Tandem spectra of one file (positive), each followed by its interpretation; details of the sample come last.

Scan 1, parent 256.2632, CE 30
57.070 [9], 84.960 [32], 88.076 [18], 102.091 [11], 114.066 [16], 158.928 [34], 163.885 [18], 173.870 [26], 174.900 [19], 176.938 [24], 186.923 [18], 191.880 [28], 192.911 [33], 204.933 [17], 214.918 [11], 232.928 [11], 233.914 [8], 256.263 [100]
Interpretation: Low-mass fragments fit 102.091 C5H12NO+, 88.076 C4H10NO+, 57.070 C4H9+.

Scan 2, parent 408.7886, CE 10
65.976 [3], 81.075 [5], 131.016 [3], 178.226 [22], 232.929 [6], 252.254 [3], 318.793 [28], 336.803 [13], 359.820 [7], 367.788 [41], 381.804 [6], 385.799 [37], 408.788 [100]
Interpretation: Reads as inorganic or metal-containing ion.

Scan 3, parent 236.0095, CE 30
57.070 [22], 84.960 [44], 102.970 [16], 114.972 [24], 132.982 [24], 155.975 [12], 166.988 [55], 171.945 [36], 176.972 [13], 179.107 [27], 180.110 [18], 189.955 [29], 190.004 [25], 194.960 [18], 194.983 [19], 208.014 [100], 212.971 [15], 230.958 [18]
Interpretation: Reads as inorganic or metal-containing ion.

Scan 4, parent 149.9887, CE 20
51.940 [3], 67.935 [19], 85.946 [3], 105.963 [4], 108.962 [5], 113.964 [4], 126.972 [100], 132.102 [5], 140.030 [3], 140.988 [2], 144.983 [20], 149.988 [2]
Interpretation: Reads as inorganic or metal-containing ion.

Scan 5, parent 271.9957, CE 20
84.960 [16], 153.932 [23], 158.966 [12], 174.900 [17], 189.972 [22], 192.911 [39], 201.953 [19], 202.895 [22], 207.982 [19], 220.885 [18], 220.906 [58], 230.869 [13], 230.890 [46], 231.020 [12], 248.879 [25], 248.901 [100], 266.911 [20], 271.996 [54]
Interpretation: Reads as inorganic or metal-containing ion.

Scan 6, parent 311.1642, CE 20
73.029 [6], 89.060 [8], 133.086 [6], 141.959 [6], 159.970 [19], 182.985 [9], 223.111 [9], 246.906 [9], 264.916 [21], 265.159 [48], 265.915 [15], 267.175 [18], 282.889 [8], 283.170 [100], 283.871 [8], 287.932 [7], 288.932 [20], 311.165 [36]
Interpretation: Tentative composition C20H23O3+.
Annotated peaks: 73.029 = C3H5O2+; 223.111 = C16H15O+ (loss of C4H8O2); 265.159 = C19H21O+ (loss of CH2O2); 267.175 = C19H23O+ (loss of CO2); 283.170 = C19H23O2+ (loss of CO); 311.165 = precursor

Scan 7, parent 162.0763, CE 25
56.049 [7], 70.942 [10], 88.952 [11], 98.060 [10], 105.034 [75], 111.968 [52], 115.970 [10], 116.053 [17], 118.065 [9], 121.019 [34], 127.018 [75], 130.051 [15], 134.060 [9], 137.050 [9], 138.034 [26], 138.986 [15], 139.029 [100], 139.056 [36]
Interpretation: C6H12NO4+; most likely C6H11NO4 as [M+H]+. No structure assigned. Much of the strong signal is not assigned to this ion.

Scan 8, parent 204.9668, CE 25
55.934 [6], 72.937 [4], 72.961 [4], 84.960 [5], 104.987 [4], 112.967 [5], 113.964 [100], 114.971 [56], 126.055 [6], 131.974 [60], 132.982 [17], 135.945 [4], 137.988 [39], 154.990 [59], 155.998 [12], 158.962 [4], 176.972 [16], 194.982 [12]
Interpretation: Reads as inorganic or metal-containing ion.

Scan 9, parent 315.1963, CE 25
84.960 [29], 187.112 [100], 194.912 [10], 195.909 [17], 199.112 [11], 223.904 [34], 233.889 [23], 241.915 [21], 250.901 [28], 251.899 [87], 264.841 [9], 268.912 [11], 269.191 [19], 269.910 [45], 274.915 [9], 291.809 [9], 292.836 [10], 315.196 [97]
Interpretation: Likely CC(C)c1ccc2c(c1)C(=O)CC1C(C)(C(=O)O)CCCC21C or a close isomer (C20H26O3, [M+H]+). Much of the strong signal is not assigned to this ion.

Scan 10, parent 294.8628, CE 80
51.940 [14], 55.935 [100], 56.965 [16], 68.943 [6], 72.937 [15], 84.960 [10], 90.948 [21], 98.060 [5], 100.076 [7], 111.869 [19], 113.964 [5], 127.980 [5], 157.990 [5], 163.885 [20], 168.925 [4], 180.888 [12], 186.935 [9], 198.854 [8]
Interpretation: Reads as inorganic or metal-containing ion.

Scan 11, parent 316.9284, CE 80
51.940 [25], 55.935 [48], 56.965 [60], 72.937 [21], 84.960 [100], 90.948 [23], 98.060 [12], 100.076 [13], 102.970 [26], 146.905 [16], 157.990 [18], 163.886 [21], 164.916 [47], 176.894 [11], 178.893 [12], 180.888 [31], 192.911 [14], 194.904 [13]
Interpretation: Reads as inorganic or metal-containing ion.

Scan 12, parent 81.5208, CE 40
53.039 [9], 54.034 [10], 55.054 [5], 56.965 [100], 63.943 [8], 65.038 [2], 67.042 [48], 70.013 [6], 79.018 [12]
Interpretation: Not annotated.

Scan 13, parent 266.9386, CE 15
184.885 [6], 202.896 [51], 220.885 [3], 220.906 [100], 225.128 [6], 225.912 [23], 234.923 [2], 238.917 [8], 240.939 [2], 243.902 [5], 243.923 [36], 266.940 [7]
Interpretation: Reads as inorganic or metal-containing ion.

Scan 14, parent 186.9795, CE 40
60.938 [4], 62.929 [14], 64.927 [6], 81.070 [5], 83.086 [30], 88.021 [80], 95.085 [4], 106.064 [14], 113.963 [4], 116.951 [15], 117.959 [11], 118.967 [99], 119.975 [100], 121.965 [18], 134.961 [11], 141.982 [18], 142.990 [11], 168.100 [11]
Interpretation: Reads as inorganic or metal-containing ion.

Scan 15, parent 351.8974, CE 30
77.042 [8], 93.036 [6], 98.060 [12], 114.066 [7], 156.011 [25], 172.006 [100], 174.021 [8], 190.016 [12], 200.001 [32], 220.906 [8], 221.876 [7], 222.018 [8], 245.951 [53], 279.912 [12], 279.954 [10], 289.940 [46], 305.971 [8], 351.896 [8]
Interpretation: Low-mass fragments fit 114.066 C4H8N3O+, 98.060 C5H8NO+.

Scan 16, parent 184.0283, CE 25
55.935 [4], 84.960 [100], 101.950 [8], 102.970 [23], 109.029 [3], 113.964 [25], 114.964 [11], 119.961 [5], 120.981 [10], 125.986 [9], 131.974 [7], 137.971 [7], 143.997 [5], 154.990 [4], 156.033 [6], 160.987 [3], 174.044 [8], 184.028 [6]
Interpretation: Reads as inorganic or metal-containing ion.

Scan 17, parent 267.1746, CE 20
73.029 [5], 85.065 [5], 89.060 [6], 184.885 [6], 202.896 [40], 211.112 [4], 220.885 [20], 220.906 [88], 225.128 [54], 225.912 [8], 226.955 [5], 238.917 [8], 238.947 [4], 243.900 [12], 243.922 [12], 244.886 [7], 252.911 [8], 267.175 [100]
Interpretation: Tentative composition C19H23O+. This spectrum alone may not be enough to confirm it. Much of the strong signal is not assigned to this ion.

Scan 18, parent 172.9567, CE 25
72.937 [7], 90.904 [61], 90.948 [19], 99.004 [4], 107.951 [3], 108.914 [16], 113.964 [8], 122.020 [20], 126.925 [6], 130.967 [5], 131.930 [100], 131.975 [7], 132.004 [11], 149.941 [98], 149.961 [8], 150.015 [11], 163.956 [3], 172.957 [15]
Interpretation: Reads as inorganic or metal-containing ion.

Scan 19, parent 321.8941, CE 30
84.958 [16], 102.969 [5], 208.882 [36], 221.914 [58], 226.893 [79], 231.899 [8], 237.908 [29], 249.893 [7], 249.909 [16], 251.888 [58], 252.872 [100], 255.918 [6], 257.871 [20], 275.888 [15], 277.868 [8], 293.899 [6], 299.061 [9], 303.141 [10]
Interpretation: Reads as inorganic or metal-containing ion.

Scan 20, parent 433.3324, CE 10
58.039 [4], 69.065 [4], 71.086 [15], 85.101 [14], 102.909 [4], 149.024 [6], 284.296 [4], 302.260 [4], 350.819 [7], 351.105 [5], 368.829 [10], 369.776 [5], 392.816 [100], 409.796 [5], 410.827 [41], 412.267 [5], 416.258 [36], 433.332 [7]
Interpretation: Low-mass fragments fit 85.101 C6H13+, 71.086 C5H11+.

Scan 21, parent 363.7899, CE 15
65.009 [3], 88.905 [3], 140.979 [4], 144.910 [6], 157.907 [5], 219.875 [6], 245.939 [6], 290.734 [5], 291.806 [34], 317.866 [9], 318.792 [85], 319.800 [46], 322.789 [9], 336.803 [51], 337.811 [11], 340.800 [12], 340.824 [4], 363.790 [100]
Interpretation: Reads as inorganic or metal-containing ion.

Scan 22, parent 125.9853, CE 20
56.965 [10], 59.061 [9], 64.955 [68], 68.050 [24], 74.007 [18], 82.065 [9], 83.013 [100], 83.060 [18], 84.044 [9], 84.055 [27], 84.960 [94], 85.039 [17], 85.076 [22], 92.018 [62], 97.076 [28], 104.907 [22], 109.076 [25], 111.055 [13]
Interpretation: No confident match or formula.

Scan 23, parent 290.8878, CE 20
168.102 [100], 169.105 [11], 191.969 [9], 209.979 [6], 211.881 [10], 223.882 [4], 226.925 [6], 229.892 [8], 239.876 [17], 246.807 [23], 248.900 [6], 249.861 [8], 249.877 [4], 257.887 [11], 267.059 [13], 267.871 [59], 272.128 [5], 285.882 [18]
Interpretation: Reads as inorganic or metal-containing ion.

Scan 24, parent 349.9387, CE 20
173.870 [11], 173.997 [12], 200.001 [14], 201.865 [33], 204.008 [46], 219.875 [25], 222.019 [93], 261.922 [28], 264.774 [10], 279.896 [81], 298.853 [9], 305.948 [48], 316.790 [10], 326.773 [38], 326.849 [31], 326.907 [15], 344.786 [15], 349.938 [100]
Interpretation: Reads as inorganic or metal-containing ion.

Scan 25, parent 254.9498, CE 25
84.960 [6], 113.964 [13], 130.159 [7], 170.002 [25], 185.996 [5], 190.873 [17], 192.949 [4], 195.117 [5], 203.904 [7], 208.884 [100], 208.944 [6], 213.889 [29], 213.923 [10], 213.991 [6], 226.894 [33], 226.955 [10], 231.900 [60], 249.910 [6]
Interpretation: Reads as inorganic or metal-containing ion.

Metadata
Study organism: Homo sapiens
Data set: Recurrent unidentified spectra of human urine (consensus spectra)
